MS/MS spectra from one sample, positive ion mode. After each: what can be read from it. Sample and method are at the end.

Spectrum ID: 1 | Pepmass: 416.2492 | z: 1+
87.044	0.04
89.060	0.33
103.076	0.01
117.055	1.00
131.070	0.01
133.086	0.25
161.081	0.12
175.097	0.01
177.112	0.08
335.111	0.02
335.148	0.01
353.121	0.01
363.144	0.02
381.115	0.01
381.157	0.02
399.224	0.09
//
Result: Tentatively COC(=O)COCCOCCOCCOCCOCCOCCOCCO or a related isomer (C17H34O10, [M+NH4]+). Likely class: Carboxylic acids and derivatives. Estimated probability 0.52. Eluted at 260 s.
Structure candidates for C17H34O10 [M+NH4]+, most likely first: COC(=O)COCCOCCOCCOCCOCCOCCOCCO 38%; none of these 62%
Fragment ions: 87.044 = C4H7O2+; 89.060 = C4H9O2+; 117.055 = C5H9O3+; 133.086 = C6H13O3+; 161.081 = C7H13O4+; 177.112 = C8H17O4+; 399.224 = C17H35O10+

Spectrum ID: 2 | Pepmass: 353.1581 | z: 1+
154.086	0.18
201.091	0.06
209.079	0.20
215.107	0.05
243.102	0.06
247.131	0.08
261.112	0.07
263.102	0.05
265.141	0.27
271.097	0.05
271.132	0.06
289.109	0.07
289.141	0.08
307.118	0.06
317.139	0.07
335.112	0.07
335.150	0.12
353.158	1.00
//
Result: Best ion formula, uncertain: C18H25O7+. This scan alone may not settle the call. Eluted at 256 s.

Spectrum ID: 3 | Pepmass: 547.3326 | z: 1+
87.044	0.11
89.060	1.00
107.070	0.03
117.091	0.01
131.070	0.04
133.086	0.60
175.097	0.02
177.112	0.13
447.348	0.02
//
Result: Likely dodecaethylene glycol, OCCOCCOCCOCCOCCOCCOCCOCCOCCOCCOCCOCCO (C24H50O13, [M+H]+). Likely class: Organooxygen compounds. Estimated probability 0.84. Eluted at 265 s.
Structure candidates for C24H50O13 [M+H]+, most likely first: dodecaethylene glycol, OCCOCCOCCOCCOCCOCCOCCOCCOCCOCCOCCOCCO 84%; none of these 16%
Fragment ions: 87.044 = C4H7O2+; 89.060 = C4H9O2+ (*CCOCCO); 131.070 = C6H11O3+; 133.086 = C6H13O3+ (*CCOCCOCCO); 177.112 = C8H17O4+ (*CCOCCOCCOCCO)

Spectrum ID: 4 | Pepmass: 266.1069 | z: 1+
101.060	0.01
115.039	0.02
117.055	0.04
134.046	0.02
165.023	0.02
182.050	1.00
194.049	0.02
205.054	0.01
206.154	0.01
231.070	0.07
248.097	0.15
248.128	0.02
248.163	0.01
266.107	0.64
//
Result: Likely CSc1nc(NCC=C(C)CO)c2[nH]cnc2n1 (C11H15N5OS, [M+H]+). Likely class: Imidazopyrimidines. Estimated probability 0.80. Eluted at 280 s.
Structure candidates for C11H15N5OS [M+H]+, most likely first: CSc1nc(NCC=C(C)CO)c2[nH]cnc2n1 80%; none of these 20%
Fragment ions: 182.050 = C6H8N5S+ (*Nc1nc(SC)nc2nc[nH]c12); 231.070 = C11H11N4S+; 248.097 = C11H14N5S+; 266.107 = C11H16N5OS+ precursor

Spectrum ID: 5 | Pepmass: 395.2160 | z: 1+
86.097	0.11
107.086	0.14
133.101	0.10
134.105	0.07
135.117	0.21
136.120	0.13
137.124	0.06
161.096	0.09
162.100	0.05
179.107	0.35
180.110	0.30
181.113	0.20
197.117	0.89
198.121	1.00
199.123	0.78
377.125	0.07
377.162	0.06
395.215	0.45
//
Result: C18H32N2NaO6+; most likely C18H32N2O6 as [M+Na]+. No structure assigned. This ion alone may not settle the call. Estimated probability 0.77. Eluted at 268 s.
Fragment ions: 86.097 = C5H12N+; 107.086 = C8H11+; 133.101 = C10H13+; 135.117 = C10H15+; 161.096 = C11H13O+; 179.107 = C11H15O2+; 197.117 = C11H17O3+; 199.123 = C13H15N2+; 395.215 = C18H32N2NaO6+ precursor

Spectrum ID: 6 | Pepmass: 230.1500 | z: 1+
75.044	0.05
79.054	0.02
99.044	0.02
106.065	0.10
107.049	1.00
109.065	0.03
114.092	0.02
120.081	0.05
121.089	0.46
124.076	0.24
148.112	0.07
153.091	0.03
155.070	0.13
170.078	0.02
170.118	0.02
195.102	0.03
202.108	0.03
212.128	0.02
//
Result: Tentative formulas, best first: C10H20N3O3+ (score 0.80, explains 86%). The first would be C10H19N3O3 as [M+H]+. Under C10H20N3O3+: fragment formulas: 155.070 C8H11O3+, 124.076 C7H10NO+, 120.081 C8H10N+, 107.049 C7H7O+, 106.065 C7H8N+, 75.044 C3H7O2+. Eluted at 259 s.

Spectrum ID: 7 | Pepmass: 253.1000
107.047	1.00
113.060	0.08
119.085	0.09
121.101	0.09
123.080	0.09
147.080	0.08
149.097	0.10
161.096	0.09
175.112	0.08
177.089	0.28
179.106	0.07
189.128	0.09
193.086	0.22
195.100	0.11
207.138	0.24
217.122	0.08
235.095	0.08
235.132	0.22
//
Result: Small ions: 149.097 C10H13O+, 123.080 C8H11O+, 121.101 C9H13+, 119.085 C9H11+, 113.060 C6H9O2+. Eluted at 279 s.

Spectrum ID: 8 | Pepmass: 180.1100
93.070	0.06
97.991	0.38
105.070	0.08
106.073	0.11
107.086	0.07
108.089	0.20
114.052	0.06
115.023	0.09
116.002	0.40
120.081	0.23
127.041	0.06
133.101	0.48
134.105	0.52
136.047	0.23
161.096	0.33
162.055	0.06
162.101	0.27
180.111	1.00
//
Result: Neutral losses: H2O to 162.101, CH2O2 to 134.105. Eluted at 274 s.

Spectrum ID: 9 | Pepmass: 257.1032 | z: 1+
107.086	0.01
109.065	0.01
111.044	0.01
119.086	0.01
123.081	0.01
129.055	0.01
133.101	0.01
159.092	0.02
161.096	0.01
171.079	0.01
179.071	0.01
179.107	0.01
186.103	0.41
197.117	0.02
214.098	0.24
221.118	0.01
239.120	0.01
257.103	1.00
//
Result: Likely Lumiflavin, Cc1cc2nc3c(O)nc(=O)nc-3n(C)c2cc1C (C13H12N4O2, [M+H]+). Likely class: Pteridines and derivatives. Estimated probability 0.81. Eluted at 266 s.
Structure candidates for C13H12N4O2 [M+H]+, most likely first: Lumiflavin, Cc1cc2nc3c(O)nc(=O)nc-3n(C)c2cc1C 81%; none of these 19%
Fragment ions: 186.103 = C11H12N3+; 214.098 = C12H12N3O+; 257.103 = C13H13N4O2+ precursor

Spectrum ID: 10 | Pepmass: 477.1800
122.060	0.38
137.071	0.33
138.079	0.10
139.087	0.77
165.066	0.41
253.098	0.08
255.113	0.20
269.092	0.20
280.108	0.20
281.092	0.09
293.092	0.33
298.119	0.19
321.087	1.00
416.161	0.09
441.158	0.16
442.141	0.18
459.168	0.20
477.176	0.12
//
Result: Tentative formulas, best first: C23H22FN8O3+ (score 0.66, explains 92%); C18H35N2NaO7PS+ (score 0.26, explains 92%). The first would be C23H21FN8O3 as [M+H]+. Under C23H22FN8O3+: main product ions: 459.168 C23H20FN8O2+, 441.158 C23H18FN8O+, 298.119 C16H16N3O3+, 293.092 C17H13N2O3+, 281.092 C16H13N2O3+, 280.108 C16H14N3O2+, 269.092 C15H13N2O3+, 255.113 C15H15N2O2+, 165.066 C8H9N2O2+, 139.087 C7H11N2O+, 137.071 C7H9N2O+, 122.060 C7H8NO+. Eluted at 279 s.

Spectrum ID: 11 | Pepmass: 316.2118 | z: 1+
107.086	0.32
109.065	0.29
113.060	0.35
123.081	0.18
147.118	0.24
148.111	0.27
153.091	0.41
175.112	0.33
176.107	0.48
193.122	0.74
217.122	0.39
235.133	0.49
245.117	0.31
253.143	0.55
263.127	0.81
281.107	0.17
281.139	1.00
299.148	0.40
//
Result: Best ion formula, uncertain: C16H30NO5+. This ion alone may not settle the call. Estimated probability 0.62. Eluted at 280 s.
Fragment ions: 107.086 = C8H11+; 109.065 = C7H9O+; 113.060 = C6H9O2+; 123.081 = C8H11O+; 147.118 = C11H15+; 148.111 = C10H14N+; 153.091 = C9H13O2+; 217.122 = C14H17O2+; 235.133 = C14H19O3+; 253.143 = C14H21O4+

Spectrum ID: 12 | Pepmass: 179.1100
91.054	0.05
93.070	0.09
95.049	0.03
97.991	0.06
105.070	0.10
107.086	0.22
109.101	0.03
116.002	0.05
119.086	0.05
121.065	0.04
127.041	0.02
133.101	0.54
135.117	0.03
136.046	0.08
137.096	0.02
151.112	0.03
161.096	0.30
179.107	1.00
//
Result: Unknown. Eluted at 267 s.

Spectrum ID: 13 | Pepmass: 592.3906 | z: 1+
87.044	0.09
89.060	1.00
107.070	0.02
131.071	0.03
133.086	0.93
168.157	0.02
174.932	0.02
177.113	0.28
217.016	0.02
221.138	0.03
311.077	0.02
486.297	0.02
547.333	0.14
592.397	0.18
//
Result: Tentatively OCCOCCOCCOCCOCCOCCCCOCCOCCOCCOCCOCCOCCO or a related isomer (C26H54O13, [M+NH4]+). Likely class: Organooxygen compounds. Estimated probability 0.50. Eluted at 265 s.
Structure candidates for C26H54O13 [M+NH4]+, most likely first: CCOCCOCCOCCOCCOCCOCCOCCOCCOCCOCCOCCOCCO 30%; OCCOCCOCCOCCOCCOCCCCOCCOCCOCCOCCOCCOCCO 5%; none of these 65%
Fragment ions: 87.044 = C4H7O2+; 89.060 = C4H9O2+; 133.086 = C6H13O3+; 177.113 = C8H17O4+; 547.333 = C24H51O13+; 592.397 = C26H58NO13+ precursor

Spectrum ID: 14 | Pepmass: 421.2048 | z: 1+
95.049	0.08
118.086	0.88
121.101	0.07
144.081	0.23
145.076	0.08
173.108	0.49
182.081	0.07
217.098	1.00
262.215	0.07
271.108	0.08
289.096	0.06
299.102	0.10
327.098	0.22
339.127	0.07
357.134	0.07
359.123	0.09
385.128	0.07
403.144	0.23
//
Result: Small ions: 173.108 C11H13N2+, 145.076 C9H9N2+, 144.081 C10H10N+, 121.101 C9H13+, 118.086 C5H12NO2+, 95.049 C6H7O+. Eluted at 261 s.

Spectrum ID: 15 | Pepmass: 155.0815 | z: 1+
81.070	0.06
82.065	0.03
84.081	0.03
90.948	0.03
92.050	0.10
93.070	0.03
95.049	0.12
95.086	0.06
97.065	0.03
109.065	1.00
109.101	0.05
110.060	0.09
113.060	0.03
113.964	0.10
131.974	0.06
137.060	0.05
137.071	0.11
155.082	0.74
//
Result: C7H11N2O2+; most likely C7H10N2O2 as [M+H]+. No structure assigned. Eluted at 255 s.

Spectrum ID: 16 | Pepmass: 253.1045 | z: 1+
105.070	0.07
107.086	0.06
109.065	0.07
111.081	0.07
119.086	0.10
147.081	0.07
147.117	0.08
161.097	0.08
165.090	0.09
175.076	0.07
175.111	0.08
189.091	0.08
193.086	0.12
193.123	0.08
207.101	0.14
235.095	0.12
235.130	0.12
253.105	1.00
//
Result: Best ion formula, uncertain: C11H18NaO5+. This scan alone may not settle the call. Estimated probability 0.82. Eluted at 262 s.
Fragment ions: 105.070 = C8H9+; 107.086 = C8H11+; 109.065 = C7H9O+; 111.081 = C7H11O+; 119.086 = C9H11+; 147.081 = C10H11O+; 161.097 = C11H13O+; 165.090 = C10H13O2+; 175.076 = C11H11O2+; 193.086 = C11H13O3+; 253.105 = C11H18NaO5+ precursor

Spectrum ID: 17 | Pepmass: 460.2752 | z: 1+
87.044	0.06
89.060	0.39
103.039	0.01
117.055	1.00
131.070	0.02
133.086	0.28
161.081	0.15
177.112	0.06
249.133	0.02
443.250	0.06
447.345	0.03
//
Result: Likely COC(=O)COCCOCCOCCOCCOCCOCCOCCOCCO (C19H38O11, [M+NH4]+). Likely class: Carboxylic acids and derivatives. Estimated probability 0.74. Eluted at 273 s.
Structure candidates for C19H38O11 [M+NH4]+, most likely first: COC(=O)COCCOCCOCCOCCOCCOCCOCCOCCO 74%; O=C(O)CCOCCOCCOCCOCCOCCOCCOCCOCCO 5%; none of these 21%
Fragment ions: 87.044 = C4H7O2+; 89.060 = C4H9O2+ (*CCOCCO); 117.055 = C5H9O3+; 133.086 = C6H13O3+ (*CCOCCOCCO); 161.081 = C7H13O4+; 177.112 = C8H17O4+ (*CCOCCOCCOCCO); 443.250 = C19H39O11+

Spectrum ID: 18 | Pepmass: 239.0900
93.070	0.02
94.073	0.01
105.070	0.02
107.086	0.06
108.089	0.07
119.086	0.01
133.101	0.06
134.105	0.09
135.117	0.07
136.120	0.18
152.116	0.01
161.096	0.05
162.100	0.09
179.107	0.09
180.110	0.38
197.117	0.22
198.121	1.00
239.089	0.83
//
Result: Small ions: 135.117 C10H15+, 133.101 C10H13+, 107.086 C8H11+. Eluted at 271 s.

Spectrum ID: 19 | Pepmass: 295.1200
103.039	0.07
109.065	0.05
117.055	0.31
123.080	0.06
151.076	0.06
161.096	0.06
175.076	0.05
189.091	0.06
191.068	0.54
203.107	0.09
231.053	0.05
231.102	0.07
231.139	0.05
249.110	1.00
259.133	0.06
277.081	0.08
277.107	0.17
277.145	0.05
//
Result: Small ions: 151.076 C9H11O2+, 123.080 C8H11O+, 117.055 C5H9O3+, 109.065 C7H9O+, 103.039 C4H7O3+. Eluted at 261 s.

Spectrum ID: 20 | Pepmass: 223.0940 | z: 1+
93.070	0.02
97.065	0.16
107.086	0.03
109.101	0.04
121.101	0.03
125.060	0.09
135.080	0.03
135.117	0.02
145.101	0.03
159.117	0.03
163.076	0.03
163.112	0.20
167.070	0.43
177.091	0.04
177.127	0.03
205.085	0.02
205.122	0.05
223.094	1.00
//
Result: C10H16NaO4+; most likely C10H16O4 as [M+Na]+. No structure assigned. Estimated probability 0.76. Eluted at 258 s.
Fragment ions: 93.070 = C7H9+; 97.065 = C6H9O+; 107.086 = C8H11+; 109.101 = C8H13+; 121.101 = C9H13+; 125.060 = C7H9O2+; 135.080 = C9H11O+; 163.076 = C10H11O2+; 167.070 = C9H11O3+; 223.094 = C10H16NaO4+ precursor

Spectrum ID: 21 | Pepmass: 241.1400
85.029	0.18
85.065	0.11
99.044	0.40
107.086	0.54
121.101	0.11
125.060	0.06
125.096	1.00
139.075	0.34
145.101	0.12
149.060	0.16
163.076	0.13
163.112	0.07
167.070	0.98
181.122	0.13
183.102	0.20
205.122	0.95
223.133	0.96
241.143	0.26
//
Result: Small ions: 85.065 C5H9O+. Eluted at 277 s.

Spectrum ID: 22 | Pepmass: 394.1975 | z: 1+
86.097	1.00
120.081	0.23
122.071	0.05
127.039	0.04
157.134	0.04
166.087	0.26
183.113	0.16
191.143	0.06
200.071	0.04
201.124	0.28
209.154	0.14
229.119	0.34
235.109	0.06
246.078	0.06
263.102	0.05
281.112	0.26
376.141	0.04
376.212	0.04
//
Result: C19H28N3O6+; most likely C19H27N3O6 as [M+H]+. No structure assigned. Estimated probability 0.98. Eluted at 262 s.
Structure candidates for C19H27N3O6 [M+H]+, most likely first: Ile-Asp-Phe, CCC(C)C(N)C(=O)NC(CC(=O)O)C(=O)NC(Cc1ccccc1)C(=O)O 30%; Leu-Asp-Phe, CC(C)CC(N)C(=O)NC(CC(=O)O)C(=O)NC(Cc1ccccc1)C(=O)O 12%; none of these 58%
Fragment ions: 86.097 = C5H12N+; 120.081 = C8H10N+; 122.071 = C6H8N3+; 166.087 = C9H12NO2+; 183.113 = C9H15N2O2+; 191.143 = C13H19O+; 200.071 = C12H10NO2+; 201.124 = C9H17N2O3+; 209.154 = C13H21O2+; 229.119 = C10H17N2O4+; 263.102 = C13H15N2O4+

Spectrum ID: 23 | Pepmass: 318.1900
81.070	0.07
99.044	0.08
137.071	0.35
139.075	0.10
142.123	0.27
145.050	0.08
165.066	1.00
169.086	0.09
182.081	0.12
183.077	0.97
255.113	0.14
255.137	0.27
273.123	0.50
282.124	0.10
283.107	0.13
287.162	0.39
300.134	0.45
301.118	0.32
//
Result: Best ion formula, uncertain: C15H28NO6+. This scan alone may not settle the call. Much of the strong signal is not assigned to this ion. Eluted at 263 s.

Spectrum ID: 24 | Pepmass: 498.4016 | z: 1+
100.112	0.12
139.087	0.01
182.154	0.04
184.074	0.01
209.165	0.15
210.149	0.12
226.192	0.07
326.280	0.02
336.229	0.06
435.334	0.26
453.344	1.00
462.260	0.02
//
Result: Neutral losses: C2H7N to 453.344. Small ions: 100.112 C6H14N+. Eluted at 278 s.

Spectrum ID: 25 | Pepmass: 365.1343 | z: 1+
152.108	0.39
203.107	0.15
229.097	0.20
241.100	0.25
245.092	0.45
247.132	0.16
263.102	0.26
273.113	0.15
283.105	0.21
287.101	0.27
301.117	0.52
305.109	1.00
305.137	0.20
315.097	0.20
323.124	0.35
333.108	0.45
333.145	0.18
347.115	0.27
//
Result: Neutral losses: CH4O to 333.108, C2H2O to 323.124. Small ions: 152.108 C9H14NO+. Eluted at 254 s.

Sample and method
Source: Pseudo-nitzschia hasleana
Mass spectrometer: Q-Exactive
Extract: unfiltered
Material: culture dissolved organic matter
Data set: Pseudonitzschia Metabolomes
